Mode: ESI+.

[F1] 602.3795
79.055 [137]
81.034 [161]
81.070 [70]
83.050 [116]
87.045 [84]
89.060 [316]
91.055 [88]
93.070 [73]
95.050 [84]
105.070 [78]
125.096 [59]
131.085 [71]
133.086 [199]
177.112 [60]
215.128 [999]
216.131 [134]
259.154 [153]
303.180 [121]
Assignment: Likely formula C27H52O13 ([M+NH4]+, ion C27H56NO13+). This scan alone may not settle the call. Observed at 3.5 min.
Candidates for C27H52O13 [M+NH4]+, with the chance of each: O=C(O)CCCCCCCC(=O)OCCOCCOCCOCCOCCOCCOCCOCCOCCO (in silico): 12%; O=C(CCCCCCCC(=O)OCCOCCOCCOCCOCCO)OCCOCCOCCOCCO (in silico): 6%; other: 82%
Fragment ions: 79.055 = C6H7+; 81.034 = C5H5O+; 81.070 = C6H9+; 83.050 = C5H7O+; 87.045 = C4H7O2+; 89.060 = C4H9O2+; 91.055 = C7H7+; 93.070 = C7H9+; 95.050 = C6H7O+; 105.070 = C8H9+; 125.096 = C8H13O+; 131.085 = C10H11+; 215.128 = C11H19O4+; 259.154 = C13H23O5+; 303.180 = C15H27O6+

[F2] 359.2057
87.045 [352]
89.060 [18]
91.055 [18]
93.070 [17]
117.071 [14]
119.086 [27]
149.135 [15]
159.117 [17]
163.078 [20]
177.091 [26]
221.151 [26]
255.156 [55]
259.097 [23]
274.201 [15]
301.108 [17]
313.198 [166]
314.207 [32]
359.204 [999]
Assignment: By mass alone: 119.086 C9H11+, 89.060 C4H9O2+, 87.045 C4H7O2+. Observed at 3.5 min.

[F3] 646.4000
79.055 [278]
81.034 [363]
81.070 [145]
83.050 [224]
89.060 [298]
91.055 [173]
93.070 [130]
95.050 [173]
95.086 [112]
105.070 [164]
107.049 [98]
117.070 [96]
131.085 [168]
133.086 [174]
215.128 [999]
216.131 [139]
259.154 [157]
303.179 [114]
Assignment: Likely formula C29H56O14 ([M+NH4]+, ion C29H60NO14+). This scan alone may not settle the call. Observed at 3.5 min.
Candidates for C29H56O14 [M+NH4]+, with the chance of each: C#CCOCCOCCOCCOCCOCCOCCOCCOCCOCCOCCOCCOCCOCCO: 10%; O=C(O)CCCCCCCC(=O)OCCOCCOCCOCCOCCOCCOCCOCCOCCOCCO (in silico): 8%; other: 82%
Fragment ions: 79.055 = C6H7+; 81.034 = C5H5O+; 81.070 = C6H9+; 83.050 = C5H7O+; 89.060 = C4H9O2+; 91.055 = C7H7+; 93.070 = C7H9+; 95.050 = C6H7O+; 95.086 = C7H11+; 105.070 = C8H9+; 107.049 = C7H7O+; 117.070 = C9H9+; 131.085 = C10H11+; 215.128 = C11H19O4+; 259.154 = C13H23O5+; 303.179 = C15H27O6+

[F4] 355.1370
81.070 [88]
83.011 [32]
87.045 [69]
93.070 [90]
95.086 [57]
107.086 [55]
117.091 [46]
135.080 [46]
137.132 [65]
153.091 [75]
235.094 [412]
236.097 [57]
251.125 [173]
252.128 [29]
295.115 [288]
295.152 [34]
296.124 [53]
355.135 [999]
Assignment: Likely formula C15H24O8 ([M+Na]+, ion C15H24NaO8+). Observed at 3.5 min.
Fragment ions: 81.070 = C6H9+; 83.011 = C2H4NaO2+; 87.045 = C4H7O2+; 93.070 = C7H9+; 95.086 = C7H11+; 107.086 = C8H11+; 117.091 = C6H13O2+; 135.080 = C9H11O+; 137.132 = C10H17+; 153.091 = C9H13O2+; 235.094 = C11H16NaO4+; 251.125 = C12H20NaO4+; 295.115 = C13H20NaO6+; 355.135 = precursor

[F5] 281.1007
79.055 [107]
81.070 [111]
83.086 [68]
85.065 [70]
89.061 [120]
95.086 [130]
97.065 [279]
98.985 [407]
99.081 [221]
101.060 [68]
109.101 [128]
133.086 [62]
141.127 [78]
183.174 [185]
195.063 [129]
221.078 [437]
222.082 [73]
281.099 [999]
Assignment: Best ion formula, uncertain: C12H18NaO6+. Observed at 3.5 min.
Fragment ions: 79.055 = C6H7+; 81.070 = C6H9+; 83.086 = C6H11+; 85.065 = C5H9O+; 95.086 = C7H11+; 97.065 = C6H9O+; 99.081 = C6H11O+; 101.060 = C5H9O2+; 109.101 = C8H13+; 141.127 = C9H17O+; 195.063 = C8H12NaO4+; 221.078 = C10H14NaO4+; 281.099 = precursor

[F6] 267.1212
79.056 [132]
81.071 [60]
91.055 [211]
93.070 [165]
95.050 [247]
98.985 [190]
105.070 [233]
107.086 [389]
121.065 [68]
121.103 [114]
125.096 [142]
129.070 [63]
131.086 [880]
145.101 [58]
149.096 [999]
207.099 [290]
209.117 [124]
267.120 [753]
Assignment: Best ion formula, uncertain: C12H20NaO5+. This scan alone may not settle the call. Observed at 3.5 min.
Fragment ions: 79.056 = C6H7+; 81.071 = C6H9+; 91.055 = C7H7+; 93.070 = C7H9+; 95.050 = C6H7O+; 105.070 = C8H9+; 107.086 = C8H11+; 121.065 = C8H9O+; 125.096 = C8H13O+; 129.070 = C10H9+; 131.086 = C10H11+; 145.101 = C11H13+; 149.096 = C10H13O+; 207.099 = C10H16NaO3+; 209.117 = C12H17O3+; 267.120 = precursor

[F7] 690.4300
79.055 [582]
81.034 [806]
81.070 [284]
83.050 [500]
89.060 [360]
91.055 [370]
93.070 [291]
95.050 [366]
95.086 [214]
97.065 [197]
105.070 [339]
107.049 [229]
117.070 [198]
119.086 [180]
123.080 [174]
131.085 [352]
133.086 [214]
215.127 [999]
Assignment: By mass alone: 131.085 C10H11+, 119.086 C9H11+, 117.070 C9H9+, 105.070 C8H9+, 95.086 C7H11+, 93.070 C7H9+, 91.055 C7H7+, 89.060 C4H9O2+, 81.070 C6H9+, 79.055 C6H7+. Observed at 3.5 min.

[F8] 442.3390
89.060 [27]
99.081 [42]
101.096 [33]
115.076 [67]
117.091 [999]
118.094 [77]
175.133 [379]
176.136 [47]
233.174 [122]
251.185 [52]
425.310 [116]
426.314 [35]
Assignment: [M+NH4]+ of C21H44O8, probably PPG (7), CC(O)COC(C)COC(C)COC(C)COC(C)COC(C)COC(C)CO. Likely class: Organooxygen compounds. Observed at 3.5 min.
Candidates for C21H44O8 [M+NH4]+, with the chance of each: PPG (7), CC(O)COC(C)COC(C)COC(C)COC(C)COC(C)COC(C)CO: 75%; CC(O)COCC(C)OCC(C)OCC(C)OCC(C)OCC(C)OCC(C)O: 4%; other: 21%
Fragment ions: 99.081 = C6H11O+; 115.076 = C6H11O2+; 117.091 = C6H13O2+; 175.133 = C9H19O3+; 233.174 = C12H25O4+; 251.185 = C12H27O5+; 425.310 = C21H45O8+

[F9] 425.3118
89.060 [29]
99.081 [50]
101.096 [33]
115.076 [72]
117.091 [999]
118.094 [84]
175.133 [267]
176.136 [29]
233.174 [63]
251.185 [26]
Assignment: Tentatively PPG (7), CC(O)COC(C)COC(C)COC(C)COC(C)COC(C)COC(C)CO (C21H44O8, [M+H]+). Likely class: Organooxygen compounds. Observed at 3.5 min.
Candidates for C21H44O8 [M+H]+, with the chance of each: PPG (7), CC(O)COC(C)COC(C)COC(C)COC(C)COC(C)COC(C)CO: 68%; CC(O)COCC(C)OCC(C)OCC(C)OCC(C)OCC(C)OCC(C)O: 7%; OCCCOCCCOCCCOCCCOCCCOCCCOCCCO: 6%; other: 19%
Fragment ions: 99.081 = C6H11O+; 115.076 = C6H11O2+; 117.091 = C6H13O2+; 175.133 = C9H19O3+; 233.174 = C12H25O4+

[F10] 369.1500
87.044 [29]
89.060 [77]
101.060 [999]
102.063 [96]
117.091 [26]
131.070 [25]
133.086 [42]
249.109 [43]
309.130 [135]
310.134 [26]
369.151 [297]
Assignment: Precursor loses C2H4O2 to 309.130. By mass alone: 89.060 C4H9O2+. Ranked ion formulas (unconfirmed): C13H25N2O10+ (score 0.23, explains 83%). Observed at 3.5 min.

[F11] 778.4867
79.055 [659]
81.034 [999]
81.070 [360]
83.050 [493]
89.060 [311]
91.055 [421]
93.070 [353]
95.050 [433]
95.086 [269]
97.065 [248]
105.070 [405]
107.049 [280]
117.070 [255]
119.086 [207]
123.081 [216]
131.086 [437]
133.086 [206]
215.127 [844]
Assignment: By mass alone: 131.086 C10H11+, 119.086 C9H11+, 117.070 C9H9+, 105.070 C8H9+, 95.086 C7H11+, 93.070 C7H9+, 91.055 C7H7+, 89.060 C4H9O2+, 81.070 C6H9+, 79.055 C6H7+. Observed at 3.6 min.

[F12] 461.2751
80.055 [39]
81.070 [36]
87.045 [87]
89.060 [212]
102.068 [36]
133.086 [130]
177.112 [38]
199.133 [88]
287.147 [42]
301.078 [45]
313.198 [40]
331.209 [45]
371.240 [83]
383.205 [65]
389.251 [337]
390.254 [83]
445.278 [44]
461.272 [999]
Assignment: By mass alone: 89.060 C4H9O2+, 87.045 C4H7O2+, 81.070 C6H9+. Observed at 3.6 min.

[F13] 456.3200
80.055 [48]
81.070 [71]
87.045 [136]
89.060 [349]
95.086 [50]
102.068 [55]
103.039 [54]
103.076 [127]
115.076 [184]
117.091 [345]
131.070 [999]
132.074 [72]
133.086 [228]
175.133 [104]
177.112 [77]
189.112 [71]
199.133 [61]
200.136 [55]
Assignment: By mass alone: 103.039 C4H7O3+, 89.060 C4H9O2+, 87.045 C4H7O2+, 81.070 C6H9+. Observed at 3.6 min.

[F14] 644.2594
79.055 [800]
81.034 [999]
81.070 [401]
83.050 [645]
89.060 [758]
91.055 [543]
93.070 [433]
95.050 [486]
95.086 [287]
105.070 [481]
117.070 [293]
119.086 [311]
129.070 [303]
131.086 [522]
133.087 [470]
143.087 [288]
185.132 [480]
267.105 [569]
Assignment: By mass alone: 131.086 C10H11+, 129.070 C10H9+, 119.086 C9H11+, 117.070 C9H9+, 105.070 C8H9+, 95.086 C7H11+, 93.070 C7H9+, 91.055 C7H7+, 89.060 C4H9O2+, 81.070 C6H9+, 79.055 C6H7+. Ranked ion formulas (unconfirmed): C29H42NO15+ (score 0.09, explains 96%). Observed at 3.6 min.

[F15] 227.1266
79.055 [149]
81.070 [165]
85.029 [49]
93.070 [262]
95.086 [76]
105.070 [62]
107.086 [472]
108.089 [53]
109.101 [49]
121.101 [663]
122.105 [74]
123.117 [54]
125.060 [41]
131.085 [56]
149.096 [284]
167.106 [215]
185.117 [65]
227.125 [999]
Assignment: Best ion formula, uncertain: C10H20NaO4+. Observed at 3.6 min.
Fragment ions: 79.055 = C6H7+; 81.070 = C6H9+; 85.029 = C4H5O2+; 93.070 = C7H9+; 95.086 = C7H11+; 105.070 = C8H9+; 107.086 = C8H11+; 109.101 = C8H13+; 121.101 = C9H13+; 123.117 = C9H15+; 125.060 = C7H9O2+; 131.085 = C10H11+; 149.096 = C10H13O+; 167.106 = C10H15O2+; 185.117 = C10H17O3+; 227.125 = precursor

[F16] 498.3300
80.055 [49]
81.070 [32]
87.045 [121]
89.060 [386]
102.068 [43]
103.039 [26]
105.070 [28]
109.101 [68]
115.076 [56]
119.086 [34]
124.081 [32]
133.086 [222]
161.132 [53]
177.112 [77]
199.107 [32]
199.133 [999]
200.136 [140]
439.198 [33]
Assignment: Best ion formula, uncertain: C23H48NO10+. Observed at 3.6 min.
Fragment ions: 87.045 = C4H7O2+; 89.060 = C4H9O2+; 109.101 = C8H13+; 115.076 = C6H11O2+; 161.132 = C12H17+; 199.133 = C11H19O3+

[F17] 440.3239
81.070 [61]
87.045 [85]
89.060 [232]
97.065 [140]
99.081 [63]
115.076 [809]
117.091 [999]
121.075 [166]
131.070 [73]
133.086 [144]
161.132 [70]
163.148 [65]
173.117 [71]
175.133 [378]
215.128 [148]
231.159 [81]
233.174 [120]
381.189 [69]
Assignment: By mass alone: 163.148 C12H19+, 161.132 C12H17+, 89.060 C4H9O2+, 87.045 C4H7O2+, 81.070 C6H9+. Observed at 3.6 min.

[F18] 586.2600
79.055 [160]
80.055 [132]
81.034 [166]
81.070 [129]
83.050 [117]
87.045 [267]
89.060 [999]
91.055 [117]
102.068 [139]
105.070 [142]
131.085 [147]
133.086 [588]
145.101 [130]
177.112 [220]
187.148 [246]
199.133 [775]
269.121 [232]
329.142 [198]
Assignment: By mass alone: 145.101 C11H13+, 131.085 C10H11+, 105.070 C8H9+, 91.055 C7H7+, 89.060 C4H9O2+, 87.045 C4H7O2+, 81.070 C6H9+, 81.034 C5H5O+, 79.055 C6H7+. Observed at 3.6 min.

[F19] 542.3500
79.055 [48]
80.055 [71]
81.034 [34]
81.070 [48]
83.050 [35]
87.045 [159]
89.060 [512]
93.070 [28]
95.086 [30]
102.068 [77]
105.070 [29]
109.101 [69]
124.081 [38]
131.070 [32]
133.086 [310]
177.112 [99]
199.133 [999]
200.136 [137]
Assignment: By mass alone: 109.101 C8H13+, 89.060 C4H9O2+, 87.045 C4H7O2+. Ranked ion formulas (unconfirmed): C29H52NO6S+ (score 0.45, explains 87%). Observed at 3.7 min.

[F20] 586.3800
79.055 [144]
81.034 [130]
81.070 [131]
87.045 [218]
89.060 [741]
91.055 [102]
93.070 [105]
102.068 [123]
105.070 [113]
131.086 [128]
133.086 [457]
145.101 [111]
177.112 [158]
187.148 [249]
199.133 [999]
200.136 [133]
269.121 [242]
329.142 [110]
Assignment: Best ion formula, uncertain: C27H56NO12+. The call may need more than this one scan. Observed at 3.7 min.
Fragment ions: 79.055 = C6H7+; 81.034 = C5H5O+; 81.070 = C6H9+; 87.045 = C4H7O2+; 89.060 = C4H9O2+; 91.055 = C7H7+; 93.070 = C7H9+; 105.070 = C8H9+; 131.086 = C10H11+; 145.101 = C11H13+; 187.148 = C14H19+; 199.133 = C11H19O3+

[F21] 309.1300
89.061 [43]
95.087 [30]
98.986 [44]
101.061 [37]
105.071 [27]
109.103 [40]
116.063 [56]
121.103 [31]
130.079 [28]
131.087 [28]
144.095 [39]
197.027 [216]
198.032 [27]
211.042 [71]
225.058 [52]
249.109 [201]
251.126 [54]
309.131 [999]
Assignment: Precursor loses C2H4O2 to 249.109. By mass alone: 121.103 C9H13+, 105.071 C8H9+, 95.087 C7H11+, 89.061 C4H9O2+. Observed at 3.7 min.

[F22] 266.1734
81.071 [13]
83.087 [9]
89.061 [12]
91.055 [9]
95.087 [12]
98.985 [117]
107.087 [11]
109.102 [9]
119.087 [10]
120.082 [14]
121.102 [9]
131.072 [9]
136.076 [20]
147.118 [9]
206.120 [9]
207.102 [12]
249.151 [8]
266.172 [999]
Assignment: By mass alone: 109.102 C8H13+, 95.087 C7H11+, 89.061 C4H9O2+, 83.087 C6H11+, 81.071 C6H9+. Observed at 3.7 min.

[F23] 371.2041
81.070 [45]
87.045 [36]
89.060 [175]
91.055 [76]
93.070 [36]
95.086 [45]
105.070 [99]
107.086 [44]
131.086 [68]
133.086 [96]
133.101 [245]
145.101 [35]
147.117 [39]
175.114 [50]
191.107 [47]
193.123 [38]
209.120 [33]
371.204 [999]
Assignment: By mass alone: 147.117 C11H15+, 145.101 C11H13+, 131.086 C10H11+, 107.086 C8H11+, 105.070 C8H9+, 95.086 C7H11+, 93.070 C7H9+, 91.055 C7H7+, 89.060 C4H9O2+, 87.045 C4H7O2+, 81.070 C6H9+. Observed at 3.7 min.

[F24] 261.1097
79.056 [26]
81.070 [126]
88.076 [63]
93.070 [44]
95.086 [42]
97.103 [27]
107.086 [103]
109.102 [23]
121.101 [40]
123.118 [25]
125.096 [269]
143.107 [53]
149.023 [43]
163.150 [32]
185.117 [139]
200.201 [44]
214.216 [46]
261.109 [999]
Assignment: Best ion formula, uncertain: C13H18NaO4+. Observed at 3.8 min.
Fragment ions: 79.056 = C6H7+; 81.070 = C6H9+; 93.070 = C7H9+; 95.086 = C7H11+; 107.086 = C8H11+; 109.102 = C8H13+; 121.101 = C9H13+; 125.096 = C8H13O+; 143.107 = C8H15O2+; 149.023 = C8H5O3+; 185.117 = C10H17O3+; 261.109 = precursor

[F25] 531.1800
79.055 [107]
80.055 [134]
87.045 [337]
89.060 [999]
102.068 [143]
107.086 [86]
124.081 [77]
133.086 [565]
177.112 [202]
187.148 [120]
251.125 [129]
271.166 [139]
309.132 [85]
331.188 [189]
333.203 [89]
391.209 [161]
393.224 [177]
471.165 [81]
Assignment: By mass alone: 107.086 C8H11+, 89.060 C4H9O2+, 87.045 C4H7O2+, 79.055 C6H7+. Ranked ion formulas (unconfirmed): C20H32N2NaO13+ (score 0.31, explains 87%). Observed at 3.8 min.

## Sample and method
Sample origin: Homo sapiens
Mass spectrometer: Q Exactive
Preparation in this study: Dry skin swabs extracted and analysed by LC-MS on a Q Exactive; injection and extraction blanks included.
Sample metadata: material: skin swab, left hip (dry swab); clinical group: pre rupture; time: 2 days since placement
Project: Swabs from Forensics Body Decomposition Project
Keywords: Corpse, Swab, Decomposition
MassIVE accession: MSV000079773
